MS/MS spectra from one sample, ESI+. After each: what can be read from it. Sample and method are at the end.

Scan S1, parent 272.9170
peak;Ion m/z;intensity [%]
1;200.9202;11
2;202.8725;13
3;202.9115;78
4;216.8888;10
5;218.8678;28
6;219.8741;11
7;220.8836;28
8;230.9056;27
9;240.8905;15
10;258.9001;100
Reads as inorganic or metal-containing ion. The spectrum may be mixed. RT 8.9 min. Energy setting: 32.

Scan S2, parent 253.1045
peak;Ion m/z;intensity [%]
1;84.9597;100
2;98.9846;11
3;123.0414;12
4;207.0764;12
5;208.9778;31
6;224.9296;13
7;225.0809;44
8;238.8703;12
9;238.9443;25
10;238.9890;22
Reads as inorganic or metal-containing ion. A better scan would help confirm this. The spectrum may be mixed. RT 8.9 min. Energy setting: 32.

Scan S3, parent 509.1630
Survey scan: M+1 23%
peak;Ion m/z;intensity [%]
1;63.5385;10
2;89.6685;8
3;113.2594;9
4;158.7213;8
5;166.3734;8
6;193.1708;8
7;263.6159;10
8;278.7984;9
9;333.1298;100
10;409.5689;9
Ion formula probably C22H30NaO12+. RT 8.9 min. Energy setting: 32.

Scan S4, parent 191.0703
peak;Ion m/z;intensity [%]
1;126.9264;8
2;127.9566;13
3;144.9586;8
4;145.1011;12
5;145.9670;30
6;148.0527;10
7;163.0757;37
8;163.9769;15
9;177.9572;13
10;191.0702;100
Ion formula probably C11H11O3+. The spectrum may be mixed. RT 8.9 min. Energy setting: 32.

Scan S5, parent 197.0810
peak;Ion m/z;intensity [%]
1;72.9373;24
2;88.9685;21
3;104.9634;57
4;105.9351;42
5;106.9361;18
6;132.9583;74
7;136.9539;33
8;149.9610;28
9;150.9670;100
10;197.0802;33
Ion formula probably C10H13O4+. This spectrum alone may not be enough to confirm it. Much of the strong signal is not assigned to this ion. The spectrum may be mixed. RT 8.9 min. Energy setting: 32.

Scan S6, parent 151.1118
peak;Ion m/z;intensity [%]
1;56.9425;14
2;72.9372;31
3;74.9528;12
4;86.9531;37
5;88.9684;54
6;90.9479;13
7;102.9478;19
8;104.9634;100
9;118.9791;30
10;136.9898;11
Ion formula probably C10H15O+. This ion alone may not settle the call. Much of the strong signal is not assigned to this ion. The spectrum may be mixed. RT 9.0 min. Energy setting: 32.

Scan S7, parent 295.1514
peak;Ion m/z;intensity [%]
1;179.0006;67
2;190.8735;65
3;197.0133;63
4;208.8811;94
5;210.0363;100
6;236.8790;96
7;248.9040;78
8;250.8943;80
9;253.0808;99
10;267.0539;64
Reads as inorganic or metal-containing ion. A better scan would help confirm this. The spectrum may be mixed. RT 9.0 min. Energy setting: 32.

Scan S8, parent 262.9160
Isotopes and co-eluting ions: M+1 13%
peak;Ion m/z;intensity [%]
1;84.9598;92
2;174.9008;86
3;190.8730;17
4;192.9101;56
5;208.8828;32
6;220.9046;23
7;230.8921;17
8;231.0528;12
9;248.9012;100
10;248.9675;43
Reads as inorganic or metal-containing ion. RT 9.0 min. Energy setting: 32.

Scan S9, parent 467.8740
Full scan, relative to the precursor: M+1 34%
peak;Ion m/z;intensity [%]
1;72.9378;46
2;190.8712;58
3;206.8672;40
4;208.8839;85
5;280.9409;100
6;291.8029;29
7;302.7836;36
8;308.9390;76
Reads as inorganic or metal-containing ion. RT 9.0 min. Energy setting: 32.

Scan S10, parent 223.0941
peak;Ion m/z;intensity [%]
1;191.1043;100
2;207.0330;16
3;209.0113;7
Ion formula probably C10H16NaO4+. The spectrum may be mixed. RT 9.0 min. Energy setting: 32.

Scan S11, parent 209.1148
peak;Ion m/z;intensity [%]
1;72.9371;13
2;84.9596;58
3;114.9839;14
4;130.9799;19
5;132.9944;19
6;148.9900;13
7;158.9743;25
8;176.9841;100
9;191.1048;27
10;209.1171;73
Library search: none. No formula scored well. The spectrum may be mixed. RT 9.0 min. Energy setting: 32.

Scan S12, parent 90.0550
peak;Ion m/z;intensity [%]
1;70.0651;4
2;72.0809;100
Ion formula probably C3H8NO2+. Much of the strong signal is not assigned to this ion. The spectrum may be mixed. RT 9.0 min. Energy setting: 32.

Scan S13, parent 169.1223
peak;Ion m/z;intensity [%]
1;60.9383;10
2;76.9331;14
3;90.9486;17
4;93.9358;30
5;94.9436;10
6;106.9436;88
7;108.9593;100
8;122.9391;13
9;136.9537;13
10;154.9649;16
Likely formula C10H16O2 ([M+H]+, ion C10H17O2+). Much of the strong signal is not assigned to this ion. The spectrum may be mixed. RT 9.0 min. Energy setting: 32.

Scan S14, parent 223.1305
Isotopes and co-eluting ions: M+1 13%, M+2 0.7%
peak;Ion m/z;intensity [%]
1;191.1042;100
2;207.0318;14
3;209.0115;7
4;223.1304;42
Likely formula C11H20O3 ([M+Na]+, ion C11H20NaO3+). RT 9.0 min. Energy setting: 32.
Annotated peaks: 191.1042 C10H16NaO2+ (CH4O lost); 223.1304 precursor

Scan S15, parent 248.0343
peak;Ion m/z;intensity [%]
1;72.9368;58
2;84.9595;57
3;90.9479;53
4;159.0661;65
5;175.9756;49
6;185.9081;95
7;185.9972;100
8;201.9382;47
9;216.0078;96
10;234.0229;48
Reads as inorganic or metal-containing ion. RT 9.0 min. Energy setting: 32.

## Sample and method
Species: Homo sapiens
MS platform: Thermo Q Exactive HF-X Orbitrap
Preparation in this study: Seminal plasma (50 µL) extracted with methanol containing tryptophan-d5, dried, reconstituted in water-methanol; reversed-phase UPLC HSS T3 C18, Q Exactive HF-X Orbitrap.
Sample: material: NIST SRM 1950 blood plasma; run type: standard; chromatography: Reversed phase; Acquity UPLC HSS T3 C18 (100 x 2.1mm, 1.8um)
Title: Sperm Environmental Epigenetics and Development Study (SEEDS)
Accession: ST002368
